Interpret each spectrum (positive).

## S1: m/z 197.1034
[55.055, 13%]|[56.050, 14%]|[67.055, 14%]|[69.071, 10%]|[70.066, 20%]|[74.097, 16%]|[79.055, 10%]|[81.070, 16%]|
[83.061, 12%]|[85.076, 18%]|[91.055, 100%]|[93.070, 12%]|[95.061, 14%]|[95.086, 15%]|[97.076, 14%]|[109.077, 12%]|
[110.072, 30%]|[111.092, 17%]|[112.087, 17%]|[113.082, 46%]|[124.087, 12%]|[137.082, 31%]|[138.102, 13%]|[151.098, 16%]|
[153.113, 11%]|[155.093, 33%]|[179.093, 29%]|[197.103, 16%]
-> Likely formula C8H12N4O2 ([M+H]+, ion C8H13N4O2+). A better scan would help confirm this. Observed at 5.0 min.
Annotated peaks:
  55.055: C4H7+
  56.050: C3H6N+
  67.055: C5H7+
  69.071: C5H9+
  70.066: C4H8N+
  79.055: C6H7+
  81.070: C6H9+
  83.061: C4H7N2+
  85.076: C4H9N2+
  95.061: C5H7N2+
  97.076: C5H9N2+
  109.077: C6H9N2+
  110.072: C5H8N3+
  111.092: C6H11N2+
  112.087: C5H10N3+
  113.082: C4H9N4+
  124.087: C6H10N3+
  137.082: C6H9N4+
  138.102: C7H12N3+
  151.098: C7H11N4+
  153.113: C7H13N4+
  155.093: C6H11N4O+
  179.093: C8H11N4O+
  197.103: C8H13N4O2+ precursor

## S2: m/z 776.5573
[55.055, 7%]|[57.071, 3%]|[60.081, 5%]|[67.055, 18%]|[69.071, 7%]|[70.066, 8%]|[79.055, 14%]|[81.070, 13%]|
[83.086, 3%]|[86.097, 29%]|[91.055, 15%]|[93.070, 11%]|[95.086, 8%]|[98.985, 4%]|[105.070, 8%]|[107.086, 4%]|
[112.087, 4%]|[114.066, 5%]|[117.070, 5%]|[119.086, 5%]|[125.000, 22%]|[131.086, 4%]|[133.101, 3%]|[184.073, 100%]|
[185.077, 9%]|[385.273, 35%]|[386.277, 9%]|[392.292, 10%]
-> Ion formula probably C45H79NO7P+. Likely class: Glycerophospholipids. Observed at 5.0 min.
Annotated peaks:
  55.055: C4H7+
  60.081: C3H10N+
  67.055: C5H7+
  69.071: C5H9+
  70.066: C4H8N+
  79.055: C6H7+
  81.070: C6H9+
  86.097: C5H12N+
  91.055: C7H7+
  93.070: C7H9+
  95.086: C7H11+
  98.985: H4O4P+
  105.070: C8H9+
  107.086: C8H11+
  117.070: C9H9+
  119.086: C9H11+
  125.000: C2H6O4P+
  131.086: C10H11+
  184.073: C5H15NO4P+
  392.292: C20H43NO4P+

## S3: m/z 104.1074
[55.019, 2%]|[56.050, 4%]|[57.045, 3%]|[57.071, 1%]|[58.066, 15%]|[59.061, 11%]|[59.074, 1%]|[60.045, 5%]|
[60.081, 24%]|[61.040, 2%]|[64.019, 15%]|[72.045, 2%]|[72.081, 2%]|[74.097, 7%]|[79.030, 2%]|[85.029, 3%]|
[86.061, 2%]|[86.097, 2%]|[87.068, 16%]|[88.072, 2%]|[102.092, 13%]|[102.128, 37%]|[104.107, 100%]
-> Ion formula probably C5H14NO+. May be an in-source fragment. Observed at 5.0 min.

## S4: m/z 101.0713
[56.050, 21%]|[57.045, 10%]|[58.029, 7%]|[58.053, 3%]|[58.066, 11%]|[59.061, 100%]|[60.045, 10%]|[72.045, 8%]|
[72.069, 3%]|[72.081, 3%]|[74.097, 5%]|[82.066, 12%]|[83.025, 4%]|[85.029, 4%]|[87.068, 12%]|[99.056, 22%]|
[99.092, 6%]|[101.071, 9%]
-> Likely formula C4H8N2O ([M+H]+, ion C4H9N2O+). Observed at 5.0 min.
Annotated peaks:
  56.050: C3H6N+
  57.045: C2H5N2+
  58.029: C2H4NO+
  58.066: C3H8N+
  59.061: C2H7N2+
  60.045: C2H6NO+
  72.045: C3H6NO+
  101.071: C4H9N2O+ precursor

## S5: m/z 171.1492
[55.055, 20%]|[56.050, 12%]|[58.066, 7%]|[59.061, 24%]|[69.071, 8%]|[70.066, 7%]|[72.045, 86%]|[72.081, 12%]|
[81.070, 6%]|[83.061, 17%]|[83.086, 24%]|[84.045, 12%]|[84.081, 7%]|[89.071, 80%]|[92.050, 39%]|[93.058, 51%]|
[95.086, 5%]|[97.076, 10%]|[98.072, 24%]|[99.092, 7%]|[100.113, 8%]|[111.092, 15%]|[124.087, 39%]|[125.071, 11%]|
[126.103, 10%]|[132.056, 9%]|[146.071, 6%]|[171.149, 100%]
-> Likely formula C9H18N2O ([M+H]+, ion C9H19N2O+). Observed at 5.0 min.
Annotated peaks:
  55.055: C4H7+
  56.050: C3H6N+
  58.066: C3H8N+
  59.061: C2H7N2+
  69.071: C5H9+
  70.066: C4H8N+
  72.045: C3H6NO+
  72.081: C4H10N+
  81.070: C6H9+
  83.061: C4H7N2+
  83.086: C6H11+
  84.045: C4H6NO+
  84.081: C5H10N+
  89.071: C3H9N2O+
  92.050: C6H6N+
  93.058: C6H7N+•
  95.086: C7H11+
  97.076: C5H9N2+
  99.092: C5H11N2+
  100.113: C6H14N+
  111.092: C6H11N2+
Structure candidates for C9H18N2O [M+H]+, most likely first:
  3-Cyclohexyl-1,1-dimethylurea, CN(C)C(=O)NC1CCCCC1: 0.33
  none of these: 0.67

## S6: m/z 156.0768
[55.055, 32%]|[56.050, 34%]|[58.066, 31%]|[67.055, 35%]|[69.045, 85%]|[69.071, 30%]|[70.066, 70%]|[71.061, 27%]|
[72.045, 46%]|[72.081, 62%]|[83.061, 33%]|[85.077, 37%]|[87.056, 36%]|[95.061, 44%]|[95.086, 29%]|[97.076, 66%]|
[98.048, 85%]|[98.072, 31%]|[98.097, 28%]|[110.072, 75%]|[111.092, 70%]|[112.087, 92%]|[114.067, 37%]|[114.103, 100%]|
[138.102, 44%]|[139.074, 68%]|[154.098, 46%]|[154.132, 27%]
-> Likely formula C6H9N3O2 ([M+H]+, ion C6H10N3O2+). Observed at 5.1 min.
Annotated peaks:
  55.055: C4H7+
  56.050: C3H6N+
  58.066: C3H8N+
  67.055: C5H7+
  69.045: C3H5N2+
  69.071: C5H9+
  70.066: C4H8N+
  71.061: C3H7N2+
  72.045: C3H6NO+
  72.081: C4H10N+
  83.061: C4H7N2+
  85.077: C4H9N2+
  87.056: C3H7N2O+
  95.061: C5H7N2+
  97.076: C5H9N2+
  98.072: C4H8N3+
  110.072: C5H8N3+
  112.087: C5H10N3+
  114.067: C4H8N3O+
  139.074: C6H9N3O+•

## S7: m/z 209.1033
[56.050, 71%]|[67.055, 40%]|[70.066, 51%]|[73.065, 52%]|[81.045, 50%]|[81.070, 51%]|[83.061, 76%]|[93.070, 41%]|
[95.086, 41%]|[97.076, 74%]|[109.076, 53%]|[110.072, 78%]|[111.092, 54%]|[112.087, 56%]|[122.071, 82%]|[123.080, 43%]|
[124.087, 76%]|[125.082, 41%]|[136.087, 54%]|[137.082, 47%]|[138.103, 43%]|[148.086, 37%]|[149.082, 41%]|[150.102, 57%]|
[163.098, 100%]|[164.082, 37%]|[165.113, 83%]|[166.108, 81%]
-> The ion is C9H13N4O2+. A better scan would help confirm this. Observed at 5.1 min.
Annotated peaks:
  56.050: C3H6N+
  67.055: C5H7+
  70.066: C4H8N+
  73.065: C4H9O+
  81.045: C4H5N2+
  81.070: C6H9+
  83.061: C4H7N2+
  93.070: C7H9+
  95.086: C7H11+
  97.076: C5H9N2+
  109.076: C6H9N2+
  110.072: C5H8N3+
  111.092: C6H11N2+
  112.087: C5H10N3+
  122.071: C6H8N3+
  124.087: C6H10N3+
  125.082: C5H9N4+
  136.087: C7H10N3+
  137.082: C6H9N4+
  138.103: C7H12N3+
  148.086: C8H10N3+
  149.082: C7H9N4+
  150.102: C8H12N3+
  163.098: C8H11N4+
  164.082: C8H10N3O+
  165.113: C8H13N4+
Structure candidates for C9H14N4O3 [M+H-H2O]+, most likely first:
  Carnosine, NCCC(=O)NC(Cc1cnc[nH]1)C(=O)O: 0.20
  none of these: 0.80

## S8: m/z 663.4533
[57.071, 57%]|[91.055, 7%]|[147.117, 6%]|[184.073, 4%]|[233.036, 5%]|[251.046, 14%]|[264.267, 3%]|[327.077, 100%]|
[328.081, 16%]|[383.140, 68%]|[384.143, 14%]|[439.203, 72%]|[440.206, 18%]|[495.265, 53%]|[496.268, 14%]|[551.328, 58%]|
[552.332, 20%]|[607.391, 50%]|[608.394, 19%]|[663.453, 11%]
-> Low-mass fragments fit 147.117 C11H15+, 91.055 C7H7+, 57.071 C4H9+. No confident formula. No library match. Observed at 5.1 min.

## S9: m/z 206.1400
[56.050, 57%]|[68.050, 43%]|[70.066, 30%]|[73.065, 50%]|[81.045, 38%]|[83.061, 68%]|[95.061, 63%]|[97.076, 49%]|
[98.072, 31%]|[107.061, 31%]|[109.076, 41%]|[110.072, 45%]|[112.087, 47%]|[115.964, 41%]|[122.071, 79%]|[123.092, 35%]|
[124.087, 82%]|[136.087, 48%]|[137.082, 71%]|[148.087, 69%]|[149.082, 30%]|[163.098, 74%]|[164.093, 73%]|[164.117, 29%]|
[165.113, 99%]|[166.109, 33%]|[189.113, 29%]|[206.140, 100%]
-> The ion is C10H16N5+. A better scan would help confirm this. Observed at 5.1 min.
Annotated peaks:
  56.050: C3H6N+
  68.050: C4H6N+
  70.066: C4H8N+
  81.045: C4H5N2+
  83.061: C4H7N2+
  95.061: C5H7N2+
  97.076: C5H9N2+
  98.072: C4H8N3+
  107.061: C6H7N2+
  109.076: C6H9N2+
  110.072: C5H8N3+
  112.087: C5H10N3+
  122.071: C6H8N3+
  123.092: C7H11N2+
  124.087: C6H10N3+
  136.087: C7H10N3+
  137.082: C6H9N4+
  148.087: C8H10N3+
  149.082: C7H9N4+
  163.098: C8H11N4+
  164.093: C7H10N5+
  165.113: C8H13N4+
  166.109: C7H12N5+
  189.113: C10H13N4+
  206.140: C10H16N5+ precursor

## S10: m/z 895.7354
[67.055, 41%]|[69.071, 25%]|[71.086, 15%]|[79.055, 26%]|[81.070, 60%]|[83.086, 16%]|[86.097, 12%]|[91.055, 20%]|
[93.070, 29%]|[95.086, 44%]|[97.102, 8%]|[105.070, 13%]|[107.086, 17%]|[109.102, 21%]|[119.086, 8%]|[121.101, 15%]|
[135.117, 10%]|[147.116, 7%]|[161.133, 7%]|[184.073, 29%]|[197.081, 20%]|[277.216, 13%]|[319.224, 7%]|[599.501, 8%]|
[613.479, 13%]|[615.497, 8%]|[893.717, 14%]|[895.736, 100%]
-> Low-mass fragments fit 161.133 C12H17+, 135.117 C10H15+, 121.101 C9H13+, 119.086 C9H11+, 109.102 C8H13+, 107.086 C8H11+, 105.070 C8H9+, 97.102 C7H13+, 95.086 C7H11+, 93.070 C7H9+, 91.055 C7H7+, 86.097 C5H12N+, 83.086 C6H11+, 81.070 C6H9+, 79.055 C6H7+, 71.086 C5H11+, 69.071 C5H9+, 67.055 C5H7+. Often a marker: 91.055 (benzyl or tropylium); isomers are possible. No confident formula. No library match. Observed at 5.1 min.

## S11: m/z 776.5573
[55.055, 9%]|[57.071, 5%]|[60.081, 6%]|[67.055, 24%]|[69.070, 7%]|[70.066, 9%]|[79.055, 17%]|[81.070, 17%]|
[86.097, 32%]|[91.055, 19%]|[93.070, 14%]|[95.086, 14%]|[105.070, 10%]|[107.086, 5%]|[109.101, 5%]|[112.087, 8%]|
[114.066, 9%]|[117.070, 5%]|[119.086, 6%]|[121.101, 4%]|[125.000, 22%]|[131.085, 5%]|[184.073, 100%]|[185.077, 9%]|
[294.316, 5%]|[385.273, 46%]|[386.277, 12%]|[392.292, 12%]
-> Ion formula probably C45H79NO7P+. Likely class: Glycerophospholipids. Observed at 5.1 min.
Annotated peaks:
  55.055: C4H7+
  57.071: C4H9+
  60.081: C3H10N+
  67.055: C5H7+
  69.070: C5H9+
  70.066: C4H8N+
  79.055: C6H7+
  81.070: C6H9+
  86.097: C5H12N+
  91.055: C7H7+
  93.070: C7H9+
  95.086: C7H11+
  105.070: C8H9+
  107.086: C8H11+
  109.101: C8H13+
  117.070: C9H9+
  119.086: C9H11+
  121.101: C9H13+
  125.000: C2H6O4P+
  131.085: C10H11+
  184.073: C5H15NO4P+
  294.316: C20H40N+
  392.292: C20H43NO4P+

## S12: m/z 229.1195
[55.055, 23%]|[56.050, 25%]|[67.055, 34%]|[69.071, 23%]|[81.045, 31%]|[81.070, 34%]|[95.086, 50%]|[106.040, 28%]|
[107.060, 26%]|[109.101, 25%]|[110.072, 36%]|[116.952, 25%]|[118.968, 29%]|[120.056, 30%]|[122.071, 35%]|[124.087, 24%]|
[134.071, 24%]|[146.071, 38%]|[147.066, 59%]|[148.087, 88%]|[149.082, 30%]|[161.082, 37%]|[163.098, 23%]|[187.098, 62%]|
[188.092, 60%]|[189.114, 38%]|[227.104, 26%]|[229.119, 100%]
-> Ion formula probably C13H18NaO2+. Another ion of the same compound would help confirm this. Observed at 5.2 min.

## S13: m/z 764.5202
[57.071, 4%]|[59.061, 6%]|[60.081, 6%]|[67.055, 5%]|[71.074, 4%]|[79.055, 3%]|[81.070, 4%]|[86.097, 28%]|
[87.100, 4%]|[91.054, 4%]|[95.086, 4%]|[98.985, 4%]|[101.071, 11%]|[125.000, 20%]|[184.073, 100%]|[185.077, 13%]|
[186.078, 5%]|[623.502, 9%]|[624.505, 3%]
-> Ion formula probably C43H75NO8P+. Likely class: Glycerophospholipids. Observed at 5.2 min.
Annotated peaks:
  60.081: C3H10N+
  67.055: C5H7+
  81.070: C6H9+
  86.097: C5H12N+
  125.000: C2H6O4P+
  184.073: C5H15NO4P+

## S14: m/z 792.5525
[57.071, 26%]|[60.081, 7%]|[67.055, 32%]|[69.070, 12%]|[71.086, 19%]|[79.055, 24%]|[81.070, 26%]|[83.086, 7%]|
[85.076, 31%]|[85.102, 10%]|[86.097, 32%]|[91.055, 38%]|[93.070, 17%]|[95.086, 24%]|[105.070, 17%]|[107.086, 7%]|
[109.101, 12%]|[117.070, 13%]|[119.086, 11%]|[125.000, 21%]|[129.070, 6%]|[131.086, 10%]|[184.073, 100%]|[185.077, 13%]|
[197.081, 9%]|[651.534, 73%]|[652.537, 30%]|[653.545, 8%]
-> Ion formula probably C45H79NO8P+. Likely class: Glycerophospholipids. Observed at 5.2 min.
Annotated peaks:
  57.071: C4H9+
  60.081: C3H10N+
  67.055: C5H7+
  69.070: C5H9+
  71.086: C5H11+
  79.055: C6H7+
  81.070: C6H9+
  83.086: C6H11+
  85.102: C6H13+
  86.097: C5H12N+
  91.055: C7H7+
  93.070: C7H9+
  95.086: C7H11+
  105.070: C8H9+
  107.086: C8H11+
  109.101: C8H13+
  117.070: C9H9+
  119.086: C9H11+
  125.000: C2H6O4P+
  129.070: C10H9+
  131.086: C10H11+
  184.073: C5H15NO4P+
  197.081: C10H13O4+

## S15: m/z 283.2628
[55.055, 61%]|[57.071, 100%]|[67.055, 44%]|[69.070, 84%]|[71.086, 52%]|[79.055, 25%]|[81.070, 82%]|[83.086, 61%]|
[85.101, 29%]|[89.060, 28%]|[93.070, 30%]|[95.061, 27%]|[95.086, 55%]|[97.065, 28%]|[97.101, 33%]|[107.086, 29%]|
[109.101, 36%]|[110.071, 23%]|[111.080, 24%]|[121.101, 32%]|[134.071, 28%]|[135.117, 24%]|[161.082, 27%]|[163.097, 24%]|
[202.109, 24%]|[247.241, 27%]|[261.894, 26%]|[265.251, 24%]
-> Likely formula C18H34O2 ([M+H]+, ion C18H35O2+). Likely class: Fatty Acyls. Observed at 5.2 min.
Annotated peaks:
  55.055: C4H7+
  57.071: C4H9+
  67.055: C5H7+
  69.070: C5H9+
  71.086: C5H11+
  79.055: C6H7+
  81.070: C6H9+
  83.086: C6H11+
  85.101: C6H13+
  93.070: C7H9+
  95.086: C7H11+
  97.065: C6H9O+
  97.101: C7H13+
  107.086: C8H11+
  109.101: C8H13+
  111.080: C7H11O+
  121.101: C9H13+
  135.117: C10H15+

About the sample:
MS platform: Q Exactive
Method: C8 column, positive mode, Q Exactive
Run type: pooled QC
Title: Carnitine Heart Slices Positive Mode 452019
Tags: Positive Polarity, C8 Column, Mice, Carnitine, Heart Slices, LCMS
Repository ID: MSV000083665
